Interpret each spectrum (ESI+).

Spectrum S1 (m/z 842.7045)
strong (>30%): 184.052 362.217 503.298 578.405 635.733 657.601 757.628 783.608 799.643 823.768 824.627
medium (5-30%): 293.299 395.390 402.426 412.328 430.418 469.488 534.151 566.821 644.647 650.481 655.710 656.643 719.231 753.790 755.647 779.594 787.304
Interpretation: Best ion formula, uncertain: C49H96NO9+. Another ion of the same compound would help confirm this. Eluted at 63.8 min.

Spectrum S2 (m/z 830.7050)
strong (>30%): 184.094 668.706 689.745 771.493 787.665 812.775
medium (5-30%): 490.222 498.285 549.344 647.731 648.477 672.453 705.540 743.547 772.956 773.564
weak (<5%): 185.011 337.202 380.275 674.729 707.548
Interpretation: Best ion formula, uncertain: C48H96NO9+. A better scan would help confirm this. Eluted at 63.8 min.

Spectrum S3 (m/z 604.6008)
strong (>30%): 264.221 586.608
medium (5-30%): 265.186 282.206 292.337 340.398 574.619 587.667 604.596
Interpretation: Ion formula C40H78NO2+; adduct and structure open. A better scan would help confirm this. Some main peaks are unassigned, so the spectrum may be mixed. Eluted at 63.8 min.

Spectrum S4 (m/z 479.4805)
strong (>30%): 425.435 [C28H57O2+ loss of C4H6] 479.482 [C32H63O2+ (precursor)]
medium (5-30%): 95.085 [C7H11+] 97.101 [C7H13+] 109.101 [C8H13+] 111.117 [C8H15+] 123.117 [C9H15+]
weak (<5%): 103.075 [C5H11O2+] 111.080 115.075 117.091 121.101 [C9H13+] 125.096 [C8H13O+] 125.132 [C9H17+] 135.117 [C10H15+] 137.132 [C10H17+] 139.112 [C9H15O+] 149.132 [C11H17+] 151.148 [C11H19+] 153.127 [C10H17O+] 163.148 [C12H19+] 167.143 [C11H19O+] 177.164 [C13H21+] 181.158 [C12H21O+] 191.179 195.174 209.190 229.216 243.231 257.247 271.262 285.278 299.294 405.409 [C28H53O+ loss of C4H10O] 407.424 [C28H55O+ loss of C4H8O] 426.439
Interpretation: Best ion formula, uncertain: C32H63O2+. Eluted at 63.8 min.

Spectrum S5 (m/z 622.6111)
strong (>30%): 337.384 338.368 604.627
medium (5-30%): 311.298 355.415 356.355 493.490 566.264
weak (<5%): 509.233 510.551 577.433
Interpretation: Best ion formula, uncertain: C40H80NO3+. Some main peaks are unassigned, so the spectrum may be mixed. Eluted at 63.8 min.

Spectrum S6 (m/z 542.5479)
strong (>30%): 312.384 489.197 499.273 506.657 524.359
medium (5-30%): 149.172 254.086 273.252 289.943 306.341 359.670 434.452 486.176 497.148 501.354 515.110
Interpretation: Best ion formula, uncertain: C34H72NO3+. A better scan would help confirm this. Eluted at 63.9 min.

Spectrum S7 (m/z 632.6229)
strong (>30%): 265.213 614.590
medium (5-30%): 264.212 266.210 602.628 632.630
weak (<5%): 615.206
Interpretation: Best ion formula, uncertain: C42H80NO2+. What was isolated is the M+2 isotope of that ion. Eluted at 63.9 min.

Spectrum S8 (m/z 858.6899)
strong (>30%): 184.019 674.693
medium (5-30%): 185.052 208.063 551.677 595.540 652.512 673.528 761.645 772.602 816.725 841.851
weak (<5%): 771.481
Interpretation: Best ion formula, uncertain: C49H97NO8P+. A better scan would help confirm this. Eluted at 63.9 min.

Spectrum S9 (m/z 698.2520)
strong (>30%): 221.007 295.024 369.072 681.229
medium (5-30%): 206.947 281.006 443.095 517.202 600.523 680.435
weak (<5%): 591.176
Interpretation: Likely siloxane background ion. A better scan would help confirm this. Eluted at 63.9 min.

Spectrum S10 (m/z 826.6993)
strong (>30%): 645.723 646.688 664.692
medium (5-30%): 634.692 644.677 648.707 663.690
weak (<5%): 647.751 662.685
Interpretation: Tentatively the lipid HexCer 43:2;O2 (C49H93NO8, [M+H]+). What was isolated is the M+2 isotope of that ion. Eluted at 63.9 min.

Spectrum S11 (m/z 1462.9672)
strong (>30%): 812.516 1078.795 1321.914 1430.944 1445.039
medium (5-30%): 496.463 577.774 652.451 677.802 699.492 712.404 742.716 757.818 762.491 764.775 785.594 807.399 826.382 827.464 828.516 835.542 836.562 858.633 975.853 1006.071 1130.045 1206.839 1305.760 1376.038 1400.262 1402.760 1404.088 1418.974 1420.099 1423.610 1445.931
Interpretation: Best ion formula, uncertain: C81H142NO17P2+. Some main peaks are unassigned, so the spectrum may be mixed. Eluted at 64.0 min.

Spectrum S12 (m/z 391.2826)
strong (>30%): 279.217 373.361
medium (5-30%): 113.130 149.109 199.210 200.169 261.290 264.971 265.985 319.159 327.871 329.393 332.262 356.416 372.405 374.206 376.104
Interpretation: Best ion formula, uncertain: C24H39O4+. A better scan would help confirm this. Eluted at 64.0 min.

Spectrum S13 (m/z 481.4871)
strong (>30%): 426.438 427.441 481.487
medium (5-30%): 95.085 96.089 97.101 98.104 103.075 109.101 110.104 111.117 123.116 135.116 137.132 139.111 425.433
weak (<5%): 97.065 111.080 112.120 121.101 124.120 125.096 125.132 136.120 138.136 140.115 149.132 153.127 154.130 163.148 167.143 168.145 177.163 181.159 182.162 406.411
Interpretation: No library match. No formula scored well. Small ions: 163.148 C12H19+, 153.127 C10H17O+, 149.132 C11H17+, 137.132 C10H17+, 135.116 C10H15+, 125.132 C9H17+, 123.116 C9H15+, 121.101 C9H13+, 111.117 C8H15+, 109.101 C8H13+, 97.101 C7H13+, 95.085 C7H11+. Eluted at 64.0 min.

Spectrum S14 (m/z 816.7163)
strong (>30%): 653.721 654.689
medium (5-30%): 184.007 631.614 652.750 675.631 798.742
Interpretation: Tentatively the lipid HexCer 42:0;O2 (C48H95NO8, [M+H]+). What was isolated is the M+2 isotope of that ion. Eluted at 64.0 min.

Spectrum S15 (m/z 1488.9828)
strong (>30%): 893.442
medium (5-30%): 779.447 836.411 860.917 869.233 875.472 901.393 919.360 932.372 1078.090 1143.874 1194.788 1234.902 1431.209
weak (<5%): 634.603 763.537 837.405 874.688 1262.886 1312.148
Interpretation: Best ion formula, uncertain: C83H144NO17P2+. Some main peaks are unassigned, so the spectrum may be mixed. Eluted at 64.1 min.

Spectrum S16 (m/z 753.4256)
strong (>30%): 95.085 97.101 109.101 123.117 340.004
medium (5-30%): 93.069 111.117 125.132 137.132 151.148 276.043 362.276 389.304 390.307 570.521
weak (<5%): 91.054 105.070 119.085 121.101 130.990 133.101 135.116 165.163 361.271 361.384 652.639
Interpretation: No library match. No formula scored well. Small ions: 151.148 C11H19+, 137.132 C10H17+, 125.132 C9H17+, 123.117 C9H15+, 111.117 C8H15+, 109.101 C8H13+, 97.101 C7H13+, 95.085 C7H11+, 93.069 C7H9+. Eluted at 64.1 min.

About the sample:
Source: Mus musculus
Mass spectrometer: LTQ Orbitrap Velos
Preparation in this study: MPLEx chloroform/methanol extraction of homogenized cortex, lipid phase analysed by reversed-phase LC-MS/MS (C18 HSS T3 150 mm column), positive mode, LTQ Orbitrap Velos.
Sample: strain: C57BL/6J; extract: MPLEx chloroform/methanol, lipid phase; material: brain cortex; treatment: mock (PBS); time: 1 days; method: LC-MS/MS lipidomics, positive mode, C18 150 mm
Title: Mouse cortex lipidome response to West Nile Virus
Accession: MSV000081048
